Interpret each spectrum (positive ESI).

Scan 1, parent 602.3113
110.0730 18
115.0496 23 C4H7N2O2+
129.1020 46 C6H13N2O+
147.0761 20 C5H11N2O3+
157.0956 35
173.0917 19 C7H13N2O3+
173.1295 21
185.1261 26
186.1263 21 C13H16N+
187.0713 45
187.1073 23 C8H15N2O3+
189.1248 29 C11H15N3+•
195.1144 19
201.0858 51 C8H13N2O4+
213.0843 19
214.1180 47 C9H16N3O3+
229.1531 51 C11H21N2O3+
244.0939 76 C10H10N7O+
245.0778 19 C10H9N6O2+
258.1068 47 C10H16N3O5+
287.1310 19 C6H19N6O7+
315.1276 100
315.1673 21
343.1610 40
369.1738 26
386.2020 21
400.2159 20
414.1974 26 C17H28N5O7+
Identity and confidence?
Ion C25H44N7O10+, likely [M+H]+ of C25H43N7O10; structure open. This scan alone may not settle the call. Retention 2.8 min.

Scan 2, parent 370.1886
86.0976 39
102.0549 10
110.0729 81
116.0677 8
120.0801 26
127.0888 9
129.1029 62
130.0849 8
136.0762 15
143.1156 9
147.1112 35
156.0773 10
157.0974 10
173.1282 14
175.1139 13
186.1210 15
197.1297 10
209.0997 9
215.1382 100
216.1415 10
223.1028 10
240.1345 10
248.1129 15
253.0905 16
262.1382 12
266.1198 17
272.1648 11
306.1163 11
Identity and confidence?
Small ions: 136.0762 C8H10NO+, 129.1029 C6H13N2O+, 120.0801 C8H10N+, 102.0549 C4H8NO2+. Often a marker: 120.0801 (phenylalanine immonium); isomers are possible. Retention 2.8 min.

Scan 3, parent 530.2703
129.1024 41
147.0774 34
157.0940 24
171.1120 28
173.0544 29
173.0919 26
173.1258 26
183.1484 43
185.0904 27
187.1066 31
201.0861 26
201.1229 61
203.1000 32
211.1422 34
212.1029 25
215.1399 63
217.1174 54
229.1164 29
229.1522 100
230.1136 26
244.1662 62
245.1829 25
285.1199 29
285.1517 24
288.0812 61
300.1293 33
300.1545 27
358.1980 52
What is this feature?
Small ions: 173.0544 C6H9N2O4+, 129.1024 C6H13N2O+. Retention 2.9 min.

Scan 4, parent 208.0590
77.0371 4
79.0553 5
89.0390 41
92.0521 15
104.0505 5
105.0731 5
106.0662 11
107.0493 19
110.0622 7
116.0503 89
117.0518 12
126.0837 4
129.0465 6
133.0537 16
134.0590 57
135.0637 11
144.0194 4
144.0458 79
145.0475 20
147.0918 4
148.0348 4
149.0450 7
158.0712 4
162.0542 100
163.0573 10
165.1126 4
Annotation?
The ion is C10H10NO4+. Another ion of the same compound would help confirm this. Retention 2.9 min.

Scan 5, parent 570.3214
129.0674 5
129.1022 3
143.1169 3
155.0824 5
155.1175 3
157.0968 9 C7H13N2O2+
169.0978 4
169.1342 3
183.1123 9 C9H15N2O2+
186.0862 20 C7H12N3O3+
212.0988 3
215.1377 100 C10H19N2O3+
216.1409 14
228.1326 5
229.1279 21 C9H17N4O3+
240.1317 4
254.1491 9 C12H20N3O3+
257.1220 30 C9H21O8+
257.1554 3
258.1261 4
283.1758 3
285.1543 8
286.1758 4
311.1684 6
328.1957 17
329.1993 3
356.1913 9 C15H26N5O5+
357.1924 3
Best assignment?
Ion C25H44N7O8+, likely [M+H]+ of C25H43N7O8; structure open. Likely class: Polypeptides. Retention 2.8 min.

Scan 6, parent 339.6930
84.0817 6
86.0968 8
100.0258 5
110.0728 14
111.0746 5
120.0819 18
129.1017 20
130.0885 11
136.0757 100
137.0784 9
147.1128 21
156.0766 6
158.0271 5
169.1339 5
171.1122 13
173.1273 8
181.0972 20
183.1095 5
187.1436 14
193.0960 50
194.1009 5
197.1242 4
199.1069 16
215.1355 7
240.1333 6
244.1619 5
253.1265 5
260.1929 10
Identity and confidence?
Small ions: 136.0757 C8H10NO+, 86.0968 C5H12N+. Often a marker: 136.0757 (tyrosine immonium); isomers are possible. Retention 2.9 min.

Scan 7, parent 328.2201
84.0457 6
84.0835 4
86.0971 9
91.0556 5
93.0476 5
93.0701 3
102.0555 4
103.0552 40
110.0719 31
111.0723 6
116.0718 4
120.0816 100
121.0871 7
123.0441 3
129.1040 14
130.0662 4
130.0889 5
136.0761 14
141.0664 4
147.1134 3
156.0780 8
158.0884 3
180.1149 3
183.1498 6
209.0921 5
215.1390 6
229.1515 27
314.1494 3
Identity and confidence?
Ion formula probably C16H30N3O4+. This scan alone may not settle the call. Retention 2.9 min.

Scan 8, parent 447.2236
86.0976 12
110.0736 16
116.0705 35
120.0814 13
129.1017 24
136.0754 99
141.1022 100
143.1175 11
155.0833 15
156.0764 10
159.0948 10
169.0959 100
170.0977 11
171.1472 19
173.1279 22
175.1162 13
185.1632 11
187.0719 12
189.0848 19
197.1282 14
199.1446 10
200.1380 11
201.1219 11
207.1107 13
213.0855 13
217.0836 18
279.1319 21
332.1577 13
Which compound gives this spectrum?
Small ions: 141.1022 C7H13N2O+, 120.0814 C8H10N+, 116.0705 C5H10NO2+. Tentative formulas, best first: C19H33N6NaO3P+, score 0.12. Retention 2.9 min.

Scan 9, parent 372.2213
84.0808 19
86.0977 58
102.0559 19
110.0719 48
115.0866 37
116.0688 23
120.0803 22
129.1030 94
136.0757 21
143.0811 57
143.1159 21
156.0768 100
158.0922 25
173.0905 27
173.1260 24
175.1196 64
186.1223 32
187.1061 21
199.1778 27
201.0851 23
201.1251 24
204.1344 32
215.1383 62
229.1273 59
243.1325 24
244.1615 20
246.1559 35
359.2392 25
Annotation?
Small ions: 143.0811 C6H11N2O2+, 136.0757 C8H10NO+, 120.0803 C8H10N+, 115.0866 C5H11N2O+, 84.0808 C5H10N+. Often a marker: 136.0757 (tyrosine immonium), 120.0803 (phenylalanine immonium), 84.0808 (lysine or pipecolate immonium); isomers are possible. Retention 2.9 min.

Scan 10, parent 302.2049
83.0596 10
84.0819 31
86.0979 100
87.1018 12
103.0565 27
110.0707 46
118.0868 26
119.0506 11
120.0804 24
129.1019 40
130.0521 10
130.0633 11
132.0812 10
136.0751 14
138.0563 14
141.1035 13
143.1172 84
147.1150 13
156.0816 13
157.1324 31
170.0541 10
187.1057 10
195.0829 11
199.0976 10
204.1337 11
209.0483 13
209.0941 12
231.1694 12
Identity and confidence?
Small ions: 118.0868 C5H12NO2+, 110.0707 C5H8N3+, 83.0596 C4H7N2+. Often a marker: 110.0707 (histidine immonium); isomers are possible. Retention 2.9 min.

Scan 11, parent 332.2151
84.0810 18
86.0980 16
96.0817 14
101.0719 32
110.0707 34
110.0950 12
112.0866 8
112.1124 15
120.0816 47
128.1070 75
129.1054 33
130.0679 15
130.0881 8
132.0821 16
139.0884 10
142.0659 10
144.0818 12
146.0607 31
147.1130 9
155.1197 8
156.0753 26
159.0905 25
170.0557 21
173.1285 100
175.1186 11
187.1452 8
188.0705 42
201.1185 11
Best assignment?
Small ions: 159.0905 C10H11N2+, 128.1070 C7H14NO+, 112.1124 C7H14N+, 110.0707 C5H8N3+, 84.0810 C5H10N+. Often a marker: 159.0905 (tryptophan immonium), 110.0707 (histidine immonium), 84.0810 (lysine or pipecolate immonium); isomers are possible. Retention 2.9 min.

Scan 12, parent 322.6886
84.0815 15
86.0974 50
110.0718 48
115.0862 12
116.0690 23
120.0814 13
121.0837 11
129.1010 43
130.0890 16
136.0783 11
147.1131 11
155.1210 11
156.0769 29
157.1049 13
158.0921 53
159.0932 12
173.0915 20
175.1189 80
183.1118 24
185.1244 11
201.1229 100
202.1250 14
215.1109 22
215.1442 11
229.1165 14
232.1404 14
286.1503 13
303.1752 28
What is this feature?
Small ions: 120.0814 C8H10N+, 115.0862 C5H11N2O+, 84.0815 C5H10N+. Often a marker: 84.0815 (lysine or pipecolate immonium); isomers are possible. Retention 2.9 min.

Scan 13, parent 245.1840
84.0845 33
86.0972 100 C5H12N+
87.0998 7
93.0484 14
96.0405 6
97.0733 8
98.0609 12
100.0769 7
103.0546 33 C8H7+
105.0707 7
110.0715 44
112.0719 6
115.0555 13
120.0821 24
123.0952 7
124.1096 6
129.1044 9
130.0636 12
130.0907 9
132.0820 19
134.0719 10
148.0912 6
170.0605 10
175.1160 11
195.1479 6 C11H19N2O+ (loss of CH6O2)
204.1183 7
206.0244 6
227.1015 8
Identity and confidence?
Ion C12H25N2O3+, likely [M+H]+ of C12H24N2O3; structure open. Likely class: Carboxylic acids and derivatives. This scan alone may not settle the call. Retention 2.9 min.
Structure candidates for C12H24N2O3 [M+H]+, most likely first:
Leucylleucine, CC(C)CC(N)C(=O)NC(CC(C)C)C(=O)O (0.06)
H-Leu-Ile-OH, CCC(C)C(NC(=O)C(N)CC(C)C)C(=O)O (0.04)
not listed (0.90)

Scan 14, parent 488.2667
86.0973 62
102.0537 39
110.0691 34
120.0819 57
129.0648 29 C5H9N2O2+
129.1038 57
136.0787 29
143.1194 71
147.0766 31 C5H11N2O3+
171.1138 98
173.0942 29 C10H11N3+•
183.1135 50 C9H15N2O2+
185.0924 29 C8H13N2O3+
197.1263 63 C8H15N5O+•
201.0871 59 C8H13N2O4+
201.1218 60
203.1037 28 C11H13N3O+•
215.1373 62
225.1207 27
227.1055 32 C15H15O2+
229.1159 100 C8H15N5O3+•
229.1470 33
231.0976 48 C9H15N2O5+
240.1321 30
242.1487 32 C11H20N3O3+
243.1347 40 C11H19N2O4+
255.1421 25
373.2051 27 C16H29N4O6+
Identity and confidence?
Ion formula probably C21H38N5O8+. This scan alone may not settle the call. Retention 2.9 min.

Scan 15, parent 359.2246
83.0626 14
84.0464 23
84.0806 32 C5H10N+
86.0973 26
101.0712 18 C4H9N2O+
102.0556 17 C4H8NO2+
110.0707 41 C5H8N3+
120.0807 28 C8H10N+
129.0644 18
129.1027 47 C6H13N2O+
130.0879 13
136.0743 17 C6H8N4+•
138.0916 39 C8H12NO+
139.0952 18
143.1167 18 C7H15N2O+
147.1118 25 C6H15N2O2+
152.1083 13
155.1193 27
159.0966 17
169.1313 14
175.1155 22
182.1266 74
183.1127 100 C9H15N2O2+
184.1139 18
196.1434 25 C10H18N3O+
197.1252 16
199.1020 17 C4H15N4O5+
200.1376 24 C9H18N3O2+
Which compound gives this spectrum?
Tentatively Gln-Val-Leu, CC(C)CC(NC(=O)C(NC(=O)C(N)CCC(N)=O)C(C)C)C(=O)O or a related isomer (C16H30N4O5, [M+H]+). Retention 2.8 min.
Structure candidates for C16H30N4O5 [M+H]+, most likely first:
Gln-Val-Leu, CC(C)CC(NC(=O)C(NC(=O)C(N)CCC(N)=O)C(C)C)C(=O)O (0.28)
Gln-Val-Ile, CCC(C)C(NC(=O)C(NC(=O)C(N)CCC(N)=O)C(C)C)C(=O)O (0.08)
not listed (0.64)

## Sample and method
Organism: Mus musculus
MS platform: maXis 4G
Material: duodenum
Treatment: vehicle
Extract: methanol-water (7:3)
Project: Bile acids gavage experiment
